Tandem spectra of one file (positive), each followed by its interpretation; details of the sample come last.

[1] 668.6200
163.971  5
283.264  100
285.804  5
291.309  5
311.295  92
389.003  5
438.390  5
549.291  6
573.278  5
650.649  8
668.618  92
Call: Ion formula probably C41H82NO5+. This scan alone may not settle the call. Estimated probability 0.78. Observed at 28.7 min.
Peak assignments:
m/z 283.264 C18H35O2+
m/z 311.295 C20H39O2+
m/z 668.618 C41H82NO5+ (precursor)

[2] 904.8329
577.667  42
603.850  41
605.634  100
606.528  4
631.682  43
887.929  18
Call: Ion formula probably C57H110NO6+. Observed at 28.7 min.

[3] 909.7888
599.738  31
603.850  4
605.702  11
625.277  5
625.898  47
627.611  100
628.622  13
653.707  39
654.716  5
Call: Ion formula C57H106NaO6+; adduct and structure open. This scan alone may not settle the call. Observed at 28.7 min.

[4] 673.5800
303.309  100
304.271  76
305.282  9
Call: Ion formula probably C45H76NaO2+. The selected precursor is its M+2 isotope peak. Observed at 28.7 min.

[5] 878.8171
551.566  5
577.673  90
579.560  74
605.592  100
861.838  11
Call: Ion formula probably C55H108NO6+. Observed at 28.7 min.

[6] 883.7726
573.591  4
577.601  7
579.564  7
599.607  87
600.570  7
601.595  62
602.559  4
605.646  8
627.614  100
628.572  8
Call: Ion formula C55H104NaO6+; adduct and structure open. This scan alone may not settle the call. Observed at 28.8 min.

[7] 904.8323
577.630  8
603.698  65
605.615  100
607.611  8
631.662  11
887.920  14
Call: Ion formula probably C57H110NO6+. This scan alone may not settle the call. Observed at 28.9 min.

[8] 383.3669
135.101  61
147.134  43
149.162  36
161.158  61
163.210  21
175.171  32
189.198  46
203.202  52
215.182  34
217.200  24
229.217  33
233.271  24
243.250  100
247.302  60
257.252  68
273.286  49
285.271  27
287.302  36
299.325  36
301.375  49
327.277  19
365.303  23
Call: Ion formula C28H47+; adduct and structure open. This scan alone may not settle the call. Much of the strong signal is not assigned to this ion. Observed at 28.9 min.

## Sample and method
Species: Homo sapiens
MS platform: LTQ Velos ETD
Preparation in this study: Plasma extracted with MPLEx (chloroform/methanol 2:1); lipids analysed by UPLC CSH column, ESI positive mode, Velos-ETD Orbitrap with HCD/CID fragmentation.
Run details: material: blood plasma; method: LC-MS/MS lipidomics, positive mode
Title: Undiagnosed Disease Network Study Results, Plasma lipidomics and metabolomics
